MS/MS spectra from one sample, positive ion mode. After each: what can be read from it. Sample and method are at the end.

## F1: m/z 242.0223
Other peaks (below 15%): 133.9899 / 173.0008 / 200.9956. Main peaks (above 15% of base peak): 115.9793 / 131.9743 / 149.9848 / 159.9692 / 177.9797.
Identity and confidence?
Likely inorganic or metal-containing ion. Retention 80 s.

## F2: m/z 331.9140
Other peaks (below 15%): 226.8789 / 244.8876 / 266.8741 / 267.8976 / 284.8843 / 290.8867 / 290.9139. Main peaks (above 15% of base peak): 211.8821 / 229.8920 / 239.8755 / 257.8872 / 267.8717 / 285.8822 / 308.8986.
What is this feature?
Likely inorganic or metal-containing ion. Retention 81 s.

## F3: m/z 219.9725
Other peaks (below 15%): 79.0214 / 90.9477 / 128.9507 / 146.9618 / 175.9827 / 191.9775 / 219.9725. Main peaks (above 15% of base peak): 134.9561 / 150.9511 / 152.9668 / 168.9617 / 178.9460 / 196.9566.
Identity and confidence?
Likely inorganic or metal-containing ion. Retention 83 s.

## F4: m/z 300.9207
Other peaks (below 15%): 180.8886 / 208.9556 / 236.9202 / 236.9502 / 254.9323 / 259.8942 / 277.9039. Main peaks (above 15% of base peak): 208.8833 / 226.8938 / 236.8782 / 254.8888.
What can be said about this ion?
Likely inorganic or metal-containing ion. Retention 83 s.

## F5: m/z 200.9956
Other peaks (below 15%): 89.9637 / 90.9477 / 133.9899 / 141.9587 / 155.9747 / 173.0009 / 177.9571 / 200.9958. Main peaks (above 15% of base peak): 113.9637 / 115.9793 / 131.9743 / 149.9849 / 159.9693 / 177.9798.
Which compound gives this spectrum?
Likely inorganic or metal-containing ion. Retention 83 s.

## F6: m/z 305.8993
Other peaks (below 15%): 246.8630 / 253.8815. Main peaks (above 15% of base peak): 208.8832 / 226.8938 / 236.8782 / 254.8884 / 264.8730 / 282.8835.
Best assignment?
Likely inorganic or metal-containing ion. Retention 99 s.

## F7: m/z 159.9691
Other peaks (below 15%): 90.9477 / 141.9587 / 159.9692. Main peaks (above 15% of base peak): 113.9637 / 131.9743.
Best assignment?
Likely inorganic or metal-containing ion. Retention 100 s.

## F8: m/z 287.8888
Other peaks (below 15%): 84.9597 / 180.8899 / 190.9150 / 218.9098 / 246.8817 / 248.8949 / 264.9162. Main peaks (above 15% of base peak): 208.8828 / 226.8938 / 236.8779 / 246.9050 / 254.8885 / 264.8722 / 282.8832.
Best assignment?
Likely inorganic or metal-containing ion. Retention 108 s.

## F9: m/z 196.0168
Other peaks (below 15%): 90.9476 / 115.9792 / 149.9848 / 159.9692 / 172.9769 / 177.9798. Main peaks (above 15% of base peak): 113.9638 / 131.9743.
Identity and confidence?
Likely inorganic or metal-containing ion. Retention 111 s.

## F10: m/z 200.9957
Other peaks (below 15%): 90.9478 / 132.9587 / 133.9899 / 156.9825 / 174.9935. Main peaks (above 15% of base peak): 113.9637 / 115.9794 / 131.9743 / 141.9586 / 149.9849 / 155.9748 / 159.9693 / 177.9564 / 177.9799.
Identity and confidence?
Likely inorganic or metal-containing ion. Retention 140 s.

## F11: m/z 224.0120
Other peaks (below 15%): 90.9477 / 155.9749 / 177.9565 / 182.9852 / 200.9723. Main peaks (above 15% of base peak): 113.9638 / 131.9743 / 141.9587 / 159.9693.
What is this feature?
Likely inorganic or metal-containing ion. Retention 147 s.

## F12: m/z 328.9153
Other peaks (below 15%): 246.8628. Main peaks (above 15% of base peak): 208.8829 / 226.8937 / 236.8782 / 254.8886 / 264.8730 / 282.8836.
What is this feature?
Likely inorganic or metal-containing ion. Retention 149 s.

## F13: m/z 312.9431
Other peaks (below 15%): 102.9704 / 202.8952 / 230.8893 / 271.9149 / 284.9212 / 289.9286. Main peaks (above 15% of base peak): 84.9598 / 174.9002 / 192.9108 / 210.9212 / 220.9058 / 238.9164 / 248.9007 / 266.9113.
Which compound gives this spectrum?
Likely inorganic or metal-containing ion. Retention 163 s.

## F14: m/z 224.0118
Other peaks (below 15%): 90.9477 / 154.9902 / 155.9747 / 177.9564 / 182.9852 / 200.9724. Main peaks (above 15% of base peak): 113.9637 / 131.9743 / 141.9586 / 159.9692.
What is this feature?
Likely inorganic or metal-containing ion. Retention 193 s.

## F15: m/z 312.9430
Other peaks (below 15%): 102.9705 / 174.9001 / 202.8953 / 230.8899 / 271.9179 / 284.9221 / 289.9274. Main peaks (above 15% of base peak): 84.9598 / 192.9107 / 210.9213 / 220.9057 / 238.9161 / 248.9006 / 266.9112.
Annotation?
Likely inorganic or metal-containing ion. Retention 194 s.

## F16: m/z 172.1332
Other peaks (below 15%): 81.0702 [C6H9+ (loss of C3H9NO2)] / 83.0856 [C6H11+ (loss of C3H7NO2)] / 91.0543 / 95.0856 [C7H11+ (loss of C2H7NO2)] / 111.0806 / 119.0856 [C9H11+ (loss of 2 H2O + NH3)] / 125.9610 / 130.9665 / 137.0961 [C9H13O+ (loss of H2O + NH3)] / 155.1066 [C9H15O2+ (loss of NH3)] / 172.1330 [precursor]. Main peaks (above 15% of base peak): 109.1013 [C8H13+ (loss of CH5NO2)] / 148.9771.
Identity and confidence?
Likely formula C9H14O2 ([M+NH4]+, ion C9H18NO2+). Retention 200 s.

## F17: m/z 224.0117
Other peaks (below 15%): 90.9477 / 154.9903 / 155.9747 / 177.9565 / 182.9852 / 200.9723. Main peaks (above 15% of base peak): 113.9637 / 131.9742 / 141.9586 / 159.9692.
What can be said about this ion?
Likely inorganic or metal-containing ion. Retention 234 s.

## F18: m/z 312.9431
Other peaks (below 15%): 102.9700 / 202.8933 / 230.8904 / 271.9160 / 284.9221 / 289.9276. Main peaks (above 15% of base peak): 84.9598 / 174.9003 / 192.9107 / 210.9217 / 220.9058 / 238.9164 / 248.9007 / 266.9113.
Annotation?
Likely inorganic or metal-containing ion. Retention 239 s.

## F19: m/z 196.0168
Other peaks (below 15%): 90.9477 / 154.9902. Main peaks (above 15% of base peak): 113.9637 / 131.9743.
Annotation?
Likely inorganic or metal-containing ion. Retention 267 s.

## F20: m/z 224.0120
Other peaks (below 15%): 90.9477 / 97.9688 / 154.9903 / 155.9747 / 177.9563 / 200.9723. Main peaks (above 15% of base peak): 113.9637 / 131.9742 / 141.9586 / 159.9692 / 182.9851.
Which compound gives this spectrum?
Likely inorganic or metal-containing ion. Retention 285 s.

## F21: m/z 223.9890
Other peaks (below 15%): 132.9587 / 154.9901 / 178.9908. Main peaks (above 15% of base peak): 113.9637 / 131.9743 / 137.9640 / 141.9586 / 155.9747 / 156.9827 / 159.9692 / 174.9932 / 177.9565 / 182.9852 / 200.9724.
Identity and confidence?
Likely inorganic or metal-containing ion. Retention 355 s.

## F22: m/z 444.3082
Other peaks (below 15%): 87.0441 / 89.0597 [C4H9O2+] / 98.9841 [H4O4P+] / 124.9995 / 133.0859 [C6H13O3+] / 143.0103 [C2H8O5P+] / 225.0887 / 315.1804 / 427.3045. Main peaks (above 15% of base peak): 83.0857 [C6H11+] / 101.0962 [C6H13O+] / 199.0730 [C6H16O5P+] / 299.1619 [C12H28O6P+ (loss of C8H19NO)] / 399.2515 [C18H40O7P+ (loss of C2H7N)].
What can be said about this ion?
Likely formula C20H43O7P ([M+NH4]+, ion C20H47NO7P+). Retention 360 s.
Chance of each structure for C20H43O7P [M+NH4]+: CCCCCCOCCOP(=O)(OCCOCCCC)OCCOCCCC (in silico) 0.10; not listed 0.90

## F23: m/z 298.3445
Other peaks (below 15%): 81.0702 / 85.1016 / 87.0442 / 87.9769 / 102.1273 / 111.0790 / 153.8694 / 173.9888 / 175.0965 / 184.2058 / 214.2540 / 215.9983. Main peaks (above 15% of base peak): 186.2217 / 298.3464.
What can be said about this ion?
No confident match or formula. Retention 374 s.

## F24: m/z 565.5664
Other peaks (below 15%): 89.0598 / 565.5677 [precursor]. Main peaks (above 15% of base peak): 281.2953 [C18H37N2+] / 282.2792 [C18H36NO+] / 299.3060 [C18H39N2O+] / 309.3264 [C20H41N2+] / 310.3103 [C20H40NO+] / 327.3370 [C20H43N2O+].
What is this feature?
Likely N-[2-(hexadecanoylamino)ethyl]octadecanamide, CCCCCCCCCCCCCCCCCC(=O)NCCNC(=O)CCCCCCCCCCCCCCC or a close isomer (C36H72N2O2, [M+H]+). Likely class: Fatty Acyls. Retention 375 s.
Chance of each structure for C36H72N2O2 [M+H]+: N-[2-(hexadecanoylamino)ethyl]octadecanamide, CCCCCCCCCCCCCCCCCC(=O)NCCNC(=O)CCCCCCCCCCCCCCC 0.73; not listed 0.27

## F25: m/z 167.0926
Other peaks (below 15%): 83.0605 [C4H7N2+ (loss of C3H4N2O)] / 85.0761 [C4H9N2+ (loss of C3H2N2O)] / 98.0713 [C4H8N3+ (loss of C3H3NO)] / 109.0761 [C6H9N2+ (loss of CH2N2O)] / 111.0918 / 112.0871 / 124.0870 [C6H10N3+ (loss of HNCO)]. Main peaks (above 15% of base peak): 125.0823 [C5H9N4+ (loss of C2H2O)] / 126.0662 [C5H8N3O+ (loss of C2H3N)] / 126.1025 / 150.1026 / 167.0924 [precursor].
Best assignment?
Likely formula C7H10N4O ([M+H]+, ion C7H11N4O+). Likely class: Organonitrogen compounds. Retention 381 s.
Chance of each structure for C7H10N4O [M+H]+: CC(=O)Nc1nc(C)nc(C)n1 (in silico) 0.09; CC(=O)Nc1nnc(C)c(C)n1 (in silico) 0.05; N-(4-amino-2-methylpyrimidin-5-yl)acetamide, CC(=O)Nc1cnc(C)nc1N 0.04; not listed 0.82

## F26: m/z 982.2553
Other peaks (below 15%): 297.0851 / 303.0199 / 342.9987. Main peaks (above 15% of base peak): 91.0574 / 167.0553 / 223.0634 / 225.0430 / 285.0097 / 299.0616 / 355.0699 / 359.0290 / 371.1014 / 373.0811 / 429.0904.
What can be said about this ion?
Likely siloxane background ion. Retention 386 s.

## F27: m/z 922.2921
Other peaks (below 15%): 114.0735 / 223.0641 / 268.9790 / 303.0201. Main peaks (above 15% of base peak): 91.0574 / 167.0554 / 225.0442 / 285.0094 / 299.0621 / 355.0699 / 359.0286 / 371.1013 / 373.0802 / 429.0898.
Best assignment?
Likely siloxane background ion. Retention 387 s.

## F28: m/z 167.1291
Other peaks (below 15%): 82.0653 / 83.0604 [C4H7N2+ (loss of C4H8N2)] / 85.0398 / 85.0761 [C4H9N2+ (loss of C4H6N2)] / 98.0714 / 111.0915 [C6H11N2+ (loss of C2H4N2)] / 112.0871 [C5H10N3+ (loss of C3H5N)] / 124.0870 [C6H10N3+ (loss of C2H5N)]. Main peaks (above 15% of base peak): 109.0761 [C6H9N2+ (loss of C2H6N2)] / 125.0822 [C5H9N4+ (loss of C3H6)] / 126.0662 / 126.1025 [C6H12N3+ (loss of C2H3N)] / 150.1026 [C8H12N3+ (loss of NH3)] / 167.1293 [precursor].
What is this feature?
Likely formula C8H14N4 ([M+H]+, ion C8H15N4+). Retention 389 s.

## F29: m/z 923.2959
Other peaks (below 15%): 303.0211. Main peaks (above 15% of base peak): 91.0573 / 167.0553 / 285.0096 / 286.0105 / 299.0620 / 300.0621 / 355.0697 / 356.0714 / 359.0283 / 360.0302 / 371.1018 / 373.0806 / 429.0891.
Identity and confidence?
Likely siloxane background ion. Retention 394 s.

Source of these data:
Mass spectrometer: Q Exactive
Study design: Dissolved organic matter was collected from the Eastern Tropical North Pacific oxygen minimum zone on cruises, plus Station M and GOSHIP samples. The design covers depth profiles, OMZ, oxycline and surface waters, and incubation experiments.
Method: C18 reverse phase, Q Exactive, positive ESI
Run type: blank
Data set: Lab ETNP 2017 and 2018
